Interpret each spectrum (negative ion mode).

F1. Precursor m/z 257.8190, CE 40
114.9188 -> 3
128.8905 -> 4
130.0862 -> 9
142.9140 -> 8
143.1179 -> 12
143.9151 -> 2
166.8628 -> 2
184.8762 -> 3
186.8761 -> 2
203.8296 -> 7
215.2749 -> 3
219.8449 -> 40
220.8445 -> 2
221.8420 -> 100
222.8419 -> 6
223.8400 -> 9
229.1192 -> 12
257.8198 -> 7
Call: Reads as inorganic or metal-containing ion. Estimated probability 0.80. Elutes at 4.1 min.

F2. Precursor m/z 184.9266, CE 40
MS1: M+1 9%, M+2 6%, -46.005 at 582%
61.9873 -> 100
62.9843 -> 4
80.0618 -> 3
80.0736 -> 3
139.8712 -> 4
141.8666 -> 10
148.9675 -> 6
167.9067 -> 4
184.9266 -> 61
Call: Reads as inorganic or metal-containing ion. Estimated probability 0.80. Elutes at 4.1 min.

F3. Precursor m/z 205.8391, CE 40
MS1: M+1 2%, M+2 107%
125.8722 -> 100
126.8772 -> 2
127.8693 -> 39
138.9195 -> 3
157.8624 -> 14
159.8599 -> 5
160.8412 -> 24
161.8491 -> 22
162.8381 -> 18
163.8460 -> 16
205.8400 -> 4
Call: Reads as inorganic or metal-containing ion. Estimated probability 0.80. Elutes at 4.2 min.

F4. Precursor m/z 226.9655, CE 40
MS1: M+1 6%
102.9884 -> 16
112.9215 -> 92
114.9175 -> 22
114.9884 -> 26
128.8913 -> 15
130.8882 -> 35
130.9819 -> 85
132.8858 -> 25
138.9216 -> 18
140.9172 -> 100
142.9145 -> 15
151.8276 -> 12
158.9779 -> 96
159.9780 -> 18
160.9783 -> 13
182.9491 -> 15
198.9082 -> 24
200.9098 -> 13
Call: Reads as inorganic or metal-containing ion. Estimated probability 0.80. Elutes at 4.2 min.

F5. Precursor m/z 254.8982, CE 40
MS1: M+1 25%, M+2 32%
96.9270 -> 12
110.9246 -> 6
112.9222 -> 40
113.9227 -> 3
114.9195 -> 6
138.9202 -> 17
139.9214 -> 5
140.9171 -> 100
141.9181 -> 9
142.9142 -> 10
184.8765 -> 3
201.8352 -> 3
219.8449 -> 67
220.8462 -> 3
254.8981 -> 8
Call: Reads as inorganic or metal-containing ion. Estimated probability 0.80. Elutes at 4.2 min.

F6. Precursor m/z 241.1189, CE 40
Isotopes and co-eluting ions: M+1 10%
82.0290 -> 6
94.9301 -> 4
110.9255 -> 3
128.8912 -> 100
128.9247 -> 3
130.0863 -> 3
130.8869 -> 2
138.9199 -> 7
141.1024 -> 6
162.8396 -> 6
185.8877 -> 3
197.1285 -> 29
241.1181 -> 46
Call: Ion C11H17N2O4-, likely [M-H]- of C11H18N2O4; structure open. Much of the strong signal is not assigned to this ion. Elutes at 4.2 min.

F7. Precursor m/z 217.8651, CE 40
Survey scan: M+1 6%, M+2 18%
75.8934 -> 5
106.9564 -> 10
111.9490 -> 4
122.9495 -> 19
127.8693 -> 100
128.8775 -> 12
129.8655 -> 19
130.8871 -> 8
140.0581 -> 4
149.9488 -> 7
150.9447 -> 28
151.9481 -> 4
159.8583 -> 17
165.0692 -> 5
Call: Reads as inorganic or metal-containing ion. Estimated probability 0.80. Elutes at 4.2 min.

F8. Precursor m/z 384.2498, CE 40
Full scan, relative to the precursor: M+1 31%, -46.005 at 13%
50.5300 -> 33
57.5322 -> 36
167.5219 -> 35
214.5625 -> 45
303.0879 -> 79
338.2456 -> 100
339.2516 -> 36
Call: Tentative composition C19H34N3O5-. This scan alone may not settle the call. Much of the strong signal is not assigned to this ion. Elutes at 4.3 min.

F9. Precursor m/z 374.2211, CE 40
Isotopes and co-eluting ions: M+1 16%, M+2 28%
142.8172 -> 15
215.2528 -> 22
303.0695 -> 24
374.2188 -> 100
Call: Tentative composition C18H33ClN3O3-. Another ion of the same compound would help confirm this. Elutes at 4.3 min.

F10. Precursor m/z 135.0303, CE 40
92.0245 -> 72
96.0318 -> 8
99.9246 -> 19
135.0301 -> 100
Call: Composition C4H7O5-; not identified further. Possibly formed in the source. The spectrum may be mixed. Elutes at 4.3 min.

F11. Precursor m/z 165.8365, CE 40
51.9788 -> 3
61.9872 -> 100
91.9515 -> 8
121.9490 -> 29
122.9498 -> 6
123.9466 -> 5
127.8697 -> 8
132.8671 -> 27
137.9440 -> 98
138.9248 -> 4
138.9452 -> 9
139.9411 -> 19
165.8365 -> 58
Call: Reads as inorganic or metal-containing ion. Estimated probability 0.80. The spectrum may be mixed. Elutes at 4.3 min.

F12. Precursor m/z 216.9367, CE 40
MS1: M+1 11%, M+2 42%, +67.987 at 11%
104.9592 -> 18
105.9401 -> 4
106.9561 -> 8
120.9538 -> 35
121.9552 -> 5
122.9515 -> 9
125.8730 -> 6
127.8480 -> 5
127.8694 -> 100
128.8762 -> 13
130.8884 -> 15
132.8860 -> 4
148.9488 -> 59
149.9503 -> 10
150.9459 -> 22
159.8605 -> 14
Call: Reads as inorganic or metal-containing ion. Estimated probability 0.80. Elutes at 4.3 min.

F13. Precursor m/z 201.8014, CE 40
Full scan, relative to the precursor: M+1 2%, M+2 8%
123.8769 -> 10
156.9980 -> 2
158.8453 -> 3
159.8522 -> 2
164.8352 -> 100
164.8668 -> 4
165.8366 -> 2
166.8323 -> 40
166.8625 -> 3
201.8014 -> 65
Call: Reads as inorganic or metal-containing ion. Estimated probability 0.80. Elutes at 4.4 min.

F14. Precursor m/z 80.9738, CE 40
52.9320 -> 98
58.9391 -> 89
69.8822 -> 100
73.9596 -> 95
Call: Reads as inorganic or metal-containing ion. Estimated probability 0.65. Elutes at 4.5 min.

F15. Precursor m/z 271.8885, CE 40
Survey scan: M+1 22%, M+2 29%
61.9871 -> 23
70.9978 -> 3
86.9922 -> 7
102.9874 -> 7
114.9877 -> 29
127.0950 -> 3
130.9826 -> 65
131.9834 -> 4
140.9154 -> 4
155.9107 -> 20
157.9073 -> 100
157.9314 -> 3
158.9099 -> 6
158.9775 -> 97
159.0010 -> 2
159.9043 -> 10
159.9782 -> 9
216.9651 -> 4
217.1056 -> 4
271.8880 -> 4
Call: Reads as inorganic or metal-containing ion. Estimated probability 0.80. Elutes at 4.6 min.

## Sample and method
Source: Homo sapiens
Acquired on: Thermo Q Exactive HF-X Orbitrap
Material: gastric cancer cells
Genotype: non-targeting control shRNA
Method: negative ion mode
Strain: SNU-668 Erastin-resistant
Run details: sample source: NC6; chromatography: Reversed phase; ACQUITY UPLC HSS T3 (100 x 2.1 mm, 1.8 µm)
Project: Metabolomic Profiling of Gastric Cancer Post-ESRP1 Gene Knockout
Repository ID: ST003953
